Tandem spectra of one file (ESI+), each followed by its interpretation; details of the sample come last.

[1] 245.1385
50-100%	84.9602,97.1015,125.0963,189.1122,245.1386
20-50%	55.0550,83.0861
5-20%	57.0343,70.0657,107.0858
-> By mass alone: 125.0963 C8H13O+, 107.0858 C8H11+, 97.1015 C7H13+, 83.0861 C6H11+, 70.0657 C4H8N+, 57.0343 C3H5O+, 55.0550 C4H7+. No confident formula. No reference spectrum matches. The spectrum may be mixed. Elutes at 341 s. Collision energy 40.

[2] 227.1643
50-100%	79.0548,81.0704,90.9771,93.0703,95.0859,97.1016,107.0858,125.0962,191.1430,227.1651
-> Likely formula C13H22O3 ([M+H]+, ion C13H23O3+). (p = 0.74) The spectrum may be mixed. Elutes at 341 s. Collision energy 40.
Peaks: m/z 227.1651 C13H23O3+ precursor; m/z 191.1430 C13H19O+ (2 H2O lost); m/z 125.0962 C8H13O+; m/z 107.0858 C8H11+; m/z 97.1016 C7H13+; m/z 95.0859 C7H11+; m/z 93.0703 C7H9+; m/z 81.0704 C6H9+; m/z 79.0548 C6H7+

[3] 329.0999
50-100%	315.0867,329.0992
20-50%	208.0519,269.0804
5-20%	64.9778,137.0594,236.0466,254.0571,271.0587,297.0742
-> Precursor loses C2H4O2 to 269.0804. No confident formula. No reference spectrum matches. The spectrum may be mixed. Elutes at 341 s. Collision energy 40.

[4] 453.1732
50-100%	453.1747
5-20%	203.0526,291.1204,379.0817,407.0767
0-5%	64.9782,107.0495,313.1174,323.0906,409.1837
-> Tentative composition C20H30NaO10+. (p = 0.76) The spectrum may be mixed. Elutes at 342 s. Collision energy 40.
Possible structures for C20H30O10 [M+Na]+ (probability): CC=C1C(OC2OC(CO)C(O)C(O)C2O)OC=C(C(C)=O)C1CC(=O)OCCC: 0.11; not listed: 0.89
Peaks: m/z 453.1747 C20H30NaO10+ precursor; m/z 409.1837 C19H30NaO8+ (CO2 lost); m/z 291.1204 C14H20NaO5+; m/z 203.0526 C6H12NaO6+; m/z 107.0495 C7H7O+

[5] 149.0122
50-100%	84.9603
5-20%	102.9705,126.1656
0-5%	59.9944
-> Reads as inorganic or metal-containing ion. (p = 0.65). Elutes at 341 s. Collision energy 40.

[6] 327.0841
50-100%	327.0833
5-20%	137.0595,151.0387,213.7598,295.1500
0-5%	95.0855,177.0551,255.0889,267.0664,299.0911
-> Tentative composition C16H16NaO6+. (p = 0.66) The spectrum may be mixed. Elutes at 342 s. Collision energy 40.
Possible structures for C16H16O6 [M+Na]+ (probability): Hesperetin dihydrochalcone, COc1ccc(CCC(=O)c2c(O)cc(O)cc2O)cc1O: 0.15; not listed: 0.85
Peaks: m/z 327.0833 C16H16NaO6+ precursor; m/z 299.0911 C15H16NaO5+ (CO lost); m/z 267.0664 C16H11O4+ (H5NaO2 lost); m/z 177.0551 C10H9O3+; m/z 151.0387 C8H7O3+; m/z 137.0595 C8H9O2+; m/z 95.0855 C7H11+

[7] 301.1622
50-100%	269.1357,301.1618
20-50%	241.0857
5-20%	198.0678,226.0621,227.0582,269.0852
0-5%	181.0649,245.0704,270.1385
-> Tentative composition C13H26NaO6+. Another ion of the same compound would help confirm this. (p = 0.86) The spectrum may be mixed. Elutes at 342 s. Collision energy 40.
Peaks: m/z 301.1618 C13H26NaO6+ precursor; m/z 269.1357 C12H22NaO5+ (CH4O lost)

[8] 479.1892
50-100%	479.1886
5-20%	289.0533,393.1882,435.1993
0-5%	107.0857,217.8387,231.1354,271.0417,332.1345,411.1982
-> Likely formula C22H32O10 ([M+Na]+, ion C22H32NaO10+). (p = 0.78). Elutes at 341 s. Collision energy 40.
Possible structures for C22H32O10 [M+Na]+ (probability): CC1=CC(=O)CC(C)(C)C1C=CC(C)OC1OC(COC(=O)CC(=O)O)C(O)C(O)C1O (in silico): 0.13; not listed: 0.87
Peaks: m/z 479.1886 C22H32NaO10+ precursor; m/z 435.1993 C21H32NaO8+ (CO2 lost); m/z 393.1882 C19H30NaO7+ (C3H2O3 lost); m/z 289.0533 C9H14NaO9+; m/z 231.1354 C13H20NaO2+; m/z 107.0857 C8H11+

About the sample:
Organism or sample type: Triticum aestivum
Acquired on: Thermo Q Exactive HF-X Orbitrap
Sample: material: grain; method: positive polarity, C18; strain: Zhengmai 7698; extract: 80% methanol; chromatography: Reversed phase; Thermo Hypersil GOLD C18 (100 x 2.1mm, 1.9um); cultivar: ZM7698
Project: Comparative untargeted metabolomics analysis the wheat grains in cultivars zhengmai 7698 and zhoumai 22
